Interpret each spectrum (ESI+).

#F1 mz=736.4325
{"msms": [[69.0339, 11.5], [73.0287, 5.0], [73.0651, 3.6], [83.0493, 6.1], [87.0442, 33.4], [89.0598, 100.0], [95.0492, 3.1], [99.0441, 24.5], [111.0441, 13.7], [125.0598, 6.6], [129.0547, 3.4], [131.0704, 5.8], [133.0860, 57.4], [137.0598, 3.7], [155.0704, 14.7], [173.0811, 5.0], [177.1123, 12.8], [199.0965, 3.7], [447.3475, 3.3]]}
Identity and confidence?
Ion C32H66NO17+, likely [M+NH4]+ of C32H62O17; structure open. Elutes at 160 s.
Assigned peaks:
177.1123: C8H17O4+
173.0811: C8H13O4+
155.0704: C8H11O3+
131.0704: C6H11O3+
125.0598: C7H9O2+
111.0441: C6H7O2+
99.0441: C5H7O2+
89.0598: C4H9O2+
87.0442: C4H7O2+
83.0493: C5H7O+
73.0287: C3H5O2+
69.0339: C4H5O+
Structure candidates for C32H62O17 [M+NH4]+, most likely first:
OCCOCCOCCOCCOCCOCCOCCOC1COC2C(OCCOCCOCCOCCOCCOCCO)COC12 (in silico): 12%
none of these: 88%

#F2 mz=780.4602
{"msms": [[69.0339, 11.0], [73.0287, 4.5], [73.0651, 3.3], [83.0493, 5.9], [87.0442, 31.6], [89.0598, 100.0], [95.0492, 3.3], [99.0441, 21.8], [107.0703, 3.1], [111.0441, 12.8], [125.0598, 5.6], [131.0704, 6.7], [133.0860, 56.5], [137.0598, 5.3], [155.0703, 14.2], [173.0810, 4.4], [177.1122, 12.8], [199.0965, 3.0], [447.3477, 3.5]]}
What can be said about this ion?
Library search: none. No formula scored well. Fragments with one fitting formula: 89.0598 C4H9O2+, 87.0442 C4H7O2+. Elutes at 164 s.

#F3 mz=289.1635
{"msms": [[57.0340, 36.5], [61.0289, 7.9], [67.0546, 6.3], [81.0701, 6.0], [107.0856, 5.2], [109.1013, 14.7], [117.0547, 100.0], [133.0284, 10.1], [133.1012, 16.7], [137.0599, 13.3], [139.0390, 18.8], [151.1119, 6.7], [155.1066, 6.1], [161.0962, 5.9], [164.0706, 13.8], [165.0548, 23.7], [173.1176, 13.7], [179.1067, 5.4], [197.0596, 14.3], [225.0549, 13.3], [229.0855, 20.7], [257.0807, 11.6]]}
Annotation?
Ion formula probably C14H25O6+. Elutes at 162 s.
Assigned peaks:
179.1067: C11H15O2+
173.1176: C9H17O3+
161.0962: C11H13O+
155.1066: C9H15O2+
151.1119: C10H15O+
139.0390: C7H7O3+
137.0599: C8H9O2+
133.0284: C8H5O2+
117.0547: C5H9O3+
109.1013: C8H13+
107.0856: C8H11+
81.0701: C6H9+
67.0546: C5H7+
61.0289: C2H5O2+
57.0340: C3H5O+
Structure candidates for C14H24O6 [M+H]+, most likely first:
CCCCOC(=O)CCC1(C)OCC2OCC(O)C2O1: 14%
none of these: 86%

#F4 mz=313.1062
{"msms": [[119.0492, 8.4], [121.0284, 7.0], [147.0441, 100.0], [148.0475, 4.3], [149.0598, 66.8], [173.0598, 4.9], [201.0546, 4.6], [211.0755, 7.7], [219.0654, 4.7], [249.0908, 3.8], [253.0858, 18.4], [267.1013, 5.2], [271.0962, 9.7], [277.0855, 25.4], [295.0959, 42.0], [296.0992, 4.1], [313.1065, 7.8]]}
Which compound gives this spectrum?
Ion C18H17O5+, likely [M+H]+ of C18H16O5; structure open. Elutes at 169 s.
Assigned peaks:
313.1065: precursor
295.0959: C18H15O4+
277.0855: C18H13O3+
271.0962: C16H15O4+
267.1013: C17H15O3+
253.0858: C16H13O3+
219.0654: C12H11O4+
211.0755: C14H11O2+
201.0546: C12H9O3+
173.0598: C11H9O2+
149.0598: C9H9O2+
147.0441: C9H7O2+
121.0284: C7H5O2+
119.0492: C8H7O+

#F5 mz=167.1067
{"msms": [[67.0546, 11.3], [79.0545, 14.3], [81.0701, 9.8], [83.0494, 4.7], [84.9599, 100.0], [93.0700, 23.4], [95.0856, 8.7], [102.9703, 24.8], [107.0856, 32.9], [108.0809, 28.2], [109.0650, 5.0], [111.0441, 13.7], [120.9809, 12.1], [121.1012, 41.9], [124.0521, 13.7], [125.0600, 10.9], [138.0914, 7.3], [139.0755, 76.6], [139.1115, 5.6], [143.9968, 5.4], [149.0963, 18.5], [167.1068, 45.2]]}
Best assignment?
The ion is C10H15O2+. Elutes at 174 s.
Assigned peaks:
167.1068: precursor
149.0963: C10H13O+
139.1115: C9H15O+
139.0755: C8H11O2+
125.0600: C7H9O2+
124.0521: C7H8O2+•
111.0441: C6H7O2+
109.0650: C7H9O+
107.0856: C8H11+
95.0856: C7H11+
93.0700: C7H9+
83.0494: C5H7O+
81.0701: C6H9+
79.0545: C6H7+
67.0546: C5H7+

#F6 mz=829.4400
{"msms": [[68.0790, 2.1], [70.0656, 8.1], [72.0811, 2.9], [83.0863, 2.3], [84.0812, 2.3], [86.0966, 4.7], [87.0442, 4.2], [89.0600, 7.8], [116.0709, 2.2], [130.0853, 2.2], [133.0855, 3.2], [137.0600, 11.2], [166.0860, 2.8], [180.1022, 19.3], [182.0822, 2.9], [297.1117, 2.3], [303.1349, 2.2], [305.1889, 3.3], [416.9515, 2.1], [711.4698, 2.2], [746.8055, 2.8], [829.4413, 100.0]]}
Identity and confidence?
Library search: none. No formula scored well. Fragments with one fitting formula: 116.0709 C5H10NO2+, 89.0600 C4H9O2+, 87.0442 C4H7O2+, 86.0966 C5H12N+, 84.0812 C5H10N+, 83.0863 C6H11+, 72.0811 C4H10N+, 70.0656 C4H8N+. Elutes at 167 s.

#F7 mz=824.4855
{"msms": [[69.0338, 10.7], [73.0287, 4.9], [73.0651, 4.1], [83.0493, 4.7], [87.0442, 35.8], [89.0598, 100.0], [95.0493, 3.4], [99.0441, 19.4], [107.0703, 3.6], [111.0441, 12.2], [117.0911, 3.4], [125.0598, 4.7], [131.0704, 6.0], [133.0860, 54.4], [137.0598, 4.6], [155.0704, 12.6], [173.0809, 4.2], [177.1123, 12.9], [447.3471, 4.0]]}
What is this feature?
Ion formula probably C36H74NO19+. Elutes at 167 s.
Assigned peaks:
447.3471: C28H47O4+
177.1123: C8H17O4+
173.0809: C8H13O4+
155.0704: C8H11O3+
137.0598: C8H9O2+
131.0704: C6H11O3+
125.0598: C7H9O2+
111.0441: C6H7O2+
99.0441: C5H7O2+
89.0598: C4H9O2+
87.0442: C4H7O2+
83.0493: C5H7O+
73.0651: C4H9O+
73.0287: C3H5O2+
69.0338: C4H5O+
Structure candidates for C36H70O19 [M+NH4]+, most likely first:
OCCOCCOCCOCCOCCOCCOCCOCCOC1COC2C(OCCOCCOCCOCCOCCOCCOCCO)COC12 (in silico): 9%
OCCOCCOCCOCCOCCOCCOCCOCCOCCOC1COC2C(OCCOCCOCCOCCOCCOCCO)COC12 (in silico): 3%
none of these: 88%

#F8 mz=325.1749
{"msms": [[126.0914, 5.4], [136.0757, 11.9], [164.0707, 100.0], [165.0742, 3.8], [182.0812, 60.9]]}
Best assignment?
Ion formula probably C16H25N2O5+. This spectrum alone may not be enough to confirm it. Elutes at 161 s.
Assigned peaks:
182.0812: C9H12NO3+
164.0707: C9H10NO2+
136.0757: C8H10NO+
126.0914: C7H12NO+

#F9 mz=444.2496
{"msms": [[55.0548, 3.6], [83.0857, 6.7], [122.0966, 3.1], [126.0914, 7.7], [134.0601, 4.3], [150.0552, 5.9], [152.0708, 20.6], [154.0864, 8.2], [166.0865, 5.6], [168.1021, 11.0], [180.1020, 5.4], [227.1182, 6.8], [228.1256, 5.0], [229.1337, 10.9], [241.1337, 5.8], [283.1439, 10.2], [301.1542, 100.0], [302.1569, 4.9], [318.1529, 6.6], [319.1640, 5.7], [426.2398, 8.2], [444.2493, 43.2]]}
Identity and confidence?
Ion C24H34N3O5+, likely [M+H]+ of C24H33N3O5; structure open. Elutes at 178 s.
Assigned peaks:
444.2493: precursor
426.2398: C24H32N3O4+
319.1640: C17H23N2O4+
301.1542: C17H21N2O3+
283.1439: C17H19N2O2+
241.1337: C15H17N2O+
229.1337: C14H17N2O+
227.1182: C14H15N2O+
180.1020: C10H14NO2+
168.1021: C9H14NO2+
166.0865: C9H12NO2+
154.0864: C8H12NO2+
152.0708: C8H10NO2+
150.0552: C8H8NO2+
134.0601: C8H8NO+
126.0914: C7H12NO+
83.0857: C6H11+

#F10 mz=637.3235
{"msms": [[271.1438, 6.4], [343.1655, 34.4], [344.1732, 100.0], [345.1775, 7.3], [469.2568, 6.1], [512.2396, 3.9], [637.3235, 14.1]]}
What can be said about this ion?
Ion C34H45N4O8+, likely [2M+H]+ of C17H22N2O4; structure open. This ion alone may not settle the call. Elutes at 185 s.
Assigned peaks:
637.3235: precursor
344.1732: C19H24N2O4+•
343.1655: C19H23N2O4+
271.1438: C16H19N2O2+

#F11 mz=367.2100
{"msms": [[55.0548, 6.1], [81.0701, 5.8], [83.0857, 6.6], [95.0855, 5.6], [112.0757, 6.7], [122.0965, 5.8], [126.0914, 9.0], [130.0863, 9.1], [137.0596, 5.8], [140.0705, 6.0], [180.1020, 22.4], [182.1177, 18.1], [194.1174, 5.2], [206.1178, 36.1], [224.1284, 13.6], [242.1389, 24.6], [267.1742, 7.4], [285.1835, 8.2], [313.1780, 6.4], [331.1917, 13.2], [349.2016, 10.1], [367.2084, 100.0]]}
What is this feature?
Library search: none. No formula scored well. Mass differences fit H2O to 349.2016, 3 H2O to 313.1780. Fragments with one fitting formula: 122.0965 C8H12N+, 95.0855 C7H11+, 83.0857 C6H11+, 81.0701 C6H9+, 55.0548 C4H7+. Elutes at 186 s.

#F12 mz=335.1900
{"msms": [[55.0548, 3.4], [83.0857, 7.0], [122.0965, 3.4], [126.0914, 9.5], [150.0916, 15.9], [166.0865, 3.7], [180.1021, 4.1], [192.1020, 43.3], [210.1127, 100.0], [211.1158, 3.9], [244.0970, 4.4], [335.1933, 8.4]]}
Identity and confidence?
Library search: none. Candidate ion formulas, none certain: C13H27N4O6+ 0.34. Fragments with one fitting formula: 83.0857 C6H11+. Elutes at 181 s.

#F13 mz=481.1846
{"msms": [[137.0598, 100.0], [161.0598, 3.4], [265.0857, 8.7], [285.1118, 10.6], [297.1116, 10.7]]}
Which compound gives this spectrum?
Ion formula probably C27H29O8+. Elutes at 162 s.
Assigned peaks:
297.1116: C18H17O4+
285.1118: C17H17O4+
265.0857: C17H13O3+
137.0598: C8H9O2+

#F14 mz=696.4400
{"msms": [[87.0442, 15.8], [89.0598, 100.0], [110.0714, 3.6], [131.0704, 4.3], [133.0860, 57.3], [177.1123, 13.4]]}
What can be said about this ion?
Likely HO-PEG15-OH, OCCOCCOCCOCCOCCOCCOCCOCCOCCOCCOCCOCCOCCOCCOCCO (C30H62O16, [M+NH4]+). Elutes at 162 s.
Assigned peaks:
177.1123: C8H17O4+
131.0704: C6H11O3+
89.0598: C4H9O2+
87.0442: C4H7O2+
Structure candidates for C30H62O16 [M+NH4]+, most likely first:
HO-PEG15-OH, OCCOCCOCCOCCOCCOCCOCCOCCOCCOCCOCCOCCOCCOCCOCCO: 89%
none of these: 11%

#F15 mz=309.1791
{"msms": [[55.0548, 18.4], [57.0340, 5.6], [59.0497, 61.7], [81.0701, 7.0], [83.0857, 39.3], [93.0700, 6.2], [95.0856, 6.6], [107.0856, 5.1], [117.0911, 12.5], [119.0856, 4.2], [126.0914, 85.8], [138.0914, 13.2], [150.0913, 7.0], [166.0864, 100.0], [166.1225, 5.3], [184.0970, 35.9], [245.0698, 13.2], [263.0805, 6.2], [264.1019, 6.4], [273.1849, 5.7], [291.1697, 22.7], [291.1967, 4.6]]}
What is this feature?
Ion formula probably C16H25N2O4+. Elutes at 175 s.
Assigned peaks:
291.1697: C16H23N2O3+
184.0970: C9H14NO3+
166.1225: C10H16NO+
166.0864: C9H12NO2+
150.0913: C9H12NO+
138.0914: C8H12NO+
126.0914: C7H12NO+
119.0856: C9H11+
117.0911: C6H13O2+
107.0856: C8H11+
95.0856: C7H11+
93.0700: C7H9+
83.0857: C6H11+
81.0701: C6H9+
59.0497: C3H7O+
57.0340: C3H5O+
55.0548: C4H7+

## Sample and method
Organism: Homo sapiens
Instrument: Q Exactive
Study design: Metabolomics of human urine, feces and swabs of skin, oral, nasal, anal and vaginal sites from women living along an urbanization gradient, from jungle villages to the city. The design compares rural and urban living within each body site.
Sample metadata: clinical group: healthy; method: C18 positive ESI, Q Exactive; material: feces; extract: ethanol-water (9:1)
Data set: Amerindians UrbanizationGradient
